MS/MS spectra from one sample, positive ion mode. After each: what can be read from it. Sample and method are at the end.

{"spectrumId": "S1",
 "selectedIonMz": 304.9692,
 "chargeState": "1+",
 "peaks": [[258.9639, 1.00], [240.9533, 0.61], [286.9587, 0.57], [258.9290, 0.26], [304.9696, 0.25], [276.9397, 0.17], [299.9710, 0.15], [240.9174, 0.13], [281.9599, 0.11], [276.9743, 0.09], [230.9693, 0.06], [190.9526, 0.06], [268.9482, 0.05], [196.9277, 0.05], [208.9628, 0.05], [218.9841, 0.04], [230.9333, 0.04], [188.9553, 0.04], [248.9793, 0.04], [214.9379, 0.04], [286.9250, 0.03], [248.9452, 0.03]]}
Likely inorganic or metal-containing ion. (p = 0.80). Retention 35 s.

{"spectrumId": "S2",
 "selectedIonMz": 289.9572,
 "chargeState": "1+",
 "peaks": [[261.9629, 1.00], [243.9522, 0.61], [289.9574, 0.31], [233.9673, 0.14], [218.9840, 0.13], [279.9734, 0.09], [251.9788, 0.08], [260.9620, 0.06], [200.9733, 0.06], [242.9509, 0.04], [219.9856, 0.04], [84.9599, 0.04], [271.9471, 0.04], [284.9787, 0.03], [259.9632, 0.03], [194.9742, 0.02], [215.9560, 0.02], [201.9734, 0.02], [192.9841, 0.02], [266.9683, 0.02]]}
Likely inorganic or metal-containing ion. (p = 0.80). Retention 36 s.

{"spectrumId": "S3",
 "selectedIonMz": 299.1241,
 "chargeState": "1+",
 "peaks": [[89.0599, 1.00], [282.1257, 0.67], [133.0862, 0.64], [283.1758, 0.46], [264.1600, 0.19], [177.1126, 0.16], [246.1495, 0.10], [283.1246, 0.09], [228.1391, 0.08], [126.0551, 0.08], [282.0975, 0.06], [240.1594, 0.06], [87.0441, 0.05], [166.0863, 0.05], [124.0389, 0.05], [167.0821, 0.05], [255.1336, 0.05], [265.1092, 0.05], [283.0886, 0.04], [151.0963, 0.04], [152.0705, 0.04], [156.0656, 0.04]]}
Ion C13H19N2O6+, likely [M+H]+ of C13H18N2O6; structure open. (p = 0.70). Retention 78 s.
Fragment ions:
- 87.0441 C4H7O2+
- 89.0599 C4H9O2+
- 124.0389 C6H6NO2+ (C7H13NO4 lost)
- 126.0551 C6H8NO2+ (C7H11NO4 lost)
- 133.0862 C6H13O3+ (C7H6N2O3 lost)
- 151.0963 C6H15O4+ (C7H4N2O2 lost)
- 166.0863 C9H12NO2+ (C4H7NO4 lost)
- 167.0821 C8H11N2O2+ (C5H8O4 lost)
- 255.1336 C12H19N2O4+ (CO2 lost)
- 282.0975 C13H16NO6+ (NH3 lost)

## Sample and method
Source given for the study: Ocean Environmental Samples
Instrument: Q Exactive
Study design: Environmental ocean samples from the California Current Ecosystem P2107 cruise were analysed by untargeted LC-MS as part of a colimitation study. Runs include field samples, blanks, pooled QC and domoic acid-related standards.
Sample metadata: method: Q Exactive
Title: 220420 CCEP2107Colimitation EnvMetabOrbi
